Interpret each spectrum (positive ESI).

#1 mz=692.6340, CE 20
{"ms2": {"57.035": [8, "C3H5O+"], "57.071": [5, "C4H9+"], "59.050": [21, "C3H7O+"], "71.085": [100, "C5H11+"], "73.029": [23, "C3H5O2+"], "87.045": [8, "C4H7O2+"], "89.061": 11, "108.086": 6, "110.889": 5, "117.091": [10, "C6H13O2+"], "133.086": 14, "175.096": 5, "175.133": 7, "177.113": 7, "205.108": 8, "224.269": 5, "260.977": 7, "277.215": [6, "C18H29O2+"], "289.707": 6}}
Assignment: Likely formula C47H78O2 ([M+NH4]+, ion C47H82NO2+). Class: Steroids and steroid derivatives. Estimated probability 0.76. Retention 20.5 min.
Candidates for C47H78O2 [M+NH4]+, with the chance of each: CCCCCC=CCC=CCC=CCCCCC(=O)OC1CCC2(C)C(=CCC3C2CCC2(C)C(C(C)CCC(CC)C(C)C)CCC32)C1: 0.08; CCC=CCC=CCC=CCCCCCCCCC(=O)OC1CCC2(C)C(=CCC3C2CCC2(C)C(C(C)CCC(C)C(C)C)CCC32)C1: 0.03; not listed: 0.89

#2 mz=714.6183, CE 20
{"ms2": {"59.050": [35, "C3H7O+"], "71.084": [100, "C5H11+"], "76.913": 6, "101.060": [13, "C5H9O2+"], "115.076": [9, "C6H11O2+"], "117.092": [27, "C6H13O2+"], "126.874": 6, "174.845": 6, "175.133": 11, "233.175": 6, "369.352": [19, "C27H45+"], "411.141": 7, "479.180": 6, "531.041": 7, "551.502": 13, "562.204": 7}}
Assignment: A weak lead: CE 22:6, C49H76O2, [M+NH4]+. This scan alone may not settle the call. Estimated probability 0.52. Retention 21.2 min.

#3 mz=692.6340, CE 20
{"ms2": {"52.928": 7, "57.034": [9, "C3H5O+"], "57.071": [14, "C4H9+"], "59.050": [61, "C3H7O+"], "71.082": 34, "71.087": [100, "C5H11+"], "73.029": [40, "C3H5O2+"], "87.045": [21, "C4H7O2+"], "89.060": 20, "104.028": 8, "115.076": [14, "C6H11O2+"], "115.087": 11, "117.091": [27, "C6H13O2+"], "129.102": 6, "131.071": 10, "133.086": 23, "175.133": 17, "177.113": 12, "205.110": 8, "206.023": 8, "277.217": [11, "C18H29O2+"], "370.356": 23, "371.359": 25}}
Assignment: Best ion formula, uncertain: C47H82NO2+. Estimated probability 0.70. Retention 21.6 min.
Candidates for C47H78O2 [M+NH4]+, with the chance of each: CCCCCC=CCC=CCC=CCCCCC(=O)OC1CCC2(C)C(=CCC3C2CCC2(C)C(C(C)CCC(CC)C(C)C)CCC32)C1: 0.10; not listed: 0.90

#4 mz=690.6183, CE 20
{"ms2": {"57.034": 3, "59.050": [19, "C3H7O+"], "87.045": 2, "115.076": 2, "117.092": [9, "C6H13O2+"], "121.102": 2, "129.103": 10, "135.117": [5, "C10H15+"], "147.117": [6, "C11H15+"], "149.133": 3, "161.133": [6, "C12H17+"], "171.138": [5, "C10H19O2+"], "175.133": 6, "175.149": 4, "203.179": 2, "215.180": 2, "233.175": 4, "233.226": 3, "243.211": 4, "257.227": 2, "259.243": 2, "287.272": 2, "369.352": [100, "C27H45+"], "393.348": [12, "C29H45+"], "394.351": 15, "411.358": [4, "C29H47O+"], "412.360": [7, "C28H46NO+"]}}
Assignment: Likely the lipid CE 20:4 (C47H76O2, [M+NH4]+). Estimated probability 0.86. Retention 21.7 min.

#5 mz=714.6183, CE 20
{"ms2": {"57.034": [7, "C3H5O+"], "59.047": 6, "59.050": [40, "C3H7O+"], "71.086": [100, "C5H11+"], "71.089": 13, "84.075": 5, "88.960": 6, "101.061": [15, "C5H9O2+"], "102.068": 5, "115.076": [10, "C6H11O2+"], "117.091": [20, "C6H13O2+"], "133.085": 7, "175.133": 14, "185.082": 8, "200.138": 5, "233.788": 5, "258.872": 6, "441.326": 9, "441.387": 6, "551.501": 13, "611.634": 6}}
Assignment: Best ion formula, uncertain: C47H81NNaO2+. Another ion of the same compound would help confirm this. Estimated probability 0.58. Retention 22.0 min.

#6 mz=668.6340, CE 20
{"ms2": {"57.034": [7, "C3H5O+"], "59.050": [26, "C3H7O+"], "71.086": [100, "C5H11+"], "97.102": [5, "C7H13+"], "115.076": [7, "C6H11O2+"], "117.092": [11, "C6H13O2+"], "162.855": 6, "175.133": 7, "199.133": 26, "215.128": 12, "233.174": 7, "240.985": 7, "284.135": 6, "311.296": [6, "C20H39O2+"], "366.987": 6, "370.353": 8, "371.357": 6, "517.245": 7, "653.737": 6}}
Assignment: Best ion formula, uncertain: C45H82NO2+. Estimated probability 0.54. Retention 23.0 min.

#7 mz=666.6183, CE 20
{"ms2": {"57.035": 3, "59.050": [46, "C3H7O+"], "71.083": 19, "71.088": 21, "71.091": 5, "87.045": [4, "C4H7O2+"], "99.081": 3, "101.097": [5, "C6H13O+"], "103.078": 2, "115.076": [5, "C6H11O2+"], "117.091": [34, "C6H13O2+"], "118.095": 4, "133.087": 3, "135.117": [6, "C10H15+"], "161.132": [5, "C12H17+"], "175.134": 17, "175.148": [4, "C13H19+"], "189.957": 3, "219.211": 3, "229.198": 2, "233.175": 6, "233.227": 3, "306.057": 2, "367.284": 5, "369.305": 5, "369.352": [100, "C27H45+"], "370.313": 3, "497.274": 13, "498.276": 10, "552.327": 4, "553.333": 14, "554.339": 28, "609.394": 7, "610.400": 34}}
Assignment: Likely the lipid CE 18:2 (C45H76O2, [M+NH4]+). Estimated probability 0.90. Retention 23.0 min.

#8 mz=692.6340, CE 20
{"ms2": {"57.035": [6, "C3H5O+"], "59.050": [29, "C3H7O+"], "71.086": [100, "C5H11+"], "73.029": [20, "C3H5O2+"], "73.103": [6, "C5H13+"], "78.875": 5, "87.045": [12, "C4H7O2+"], "89.060": 13, "115.075": [13, "C6H11O2+"], "115.087": 7, "117.092": [13, "C6H13O2+"], "131.089": 6, "133.086": 20, "170.796": 6, "175.134": 6, "177.111": 7, "205.107": 10, "233.175": 7, "277.216": [10, "C18H29O2+"], "369.351": [65, "C27H45+"], "456.011": 7, "551.502": 6, "567.275": 6}}
Assignment: Likely formula C47H78O2 ([M+NH4]+, ion C47H82NO2+). Estimated probability 0.73. Retention 23.3 min.
Candidates for C47H78O2 [M+NH4]+, with the chance of each: CCCCCC=CCC=CCC=CCCCCC(=O)OC1CCC2(C)C(=CCC3C2CCC2(C)C(C(C)CCC(CC)C(C)C)CCC32)C1: 0.08; CCC=CCC=CCC=CCCCCCCCCC(=O)OC1CCC2(C)C(=CCC3C2CCC2(C)C(C(C)CCC(C)C(C)C)CCC32)C1: 0.03; not listed: 0.89

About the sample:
Organism: Homo sapiens
Acquired on: Thermo Q Exactive Plus Orbitrap
Sample metadata: material: adipose tissue; clinical group: lean; depot location: Subcutaneous
Project: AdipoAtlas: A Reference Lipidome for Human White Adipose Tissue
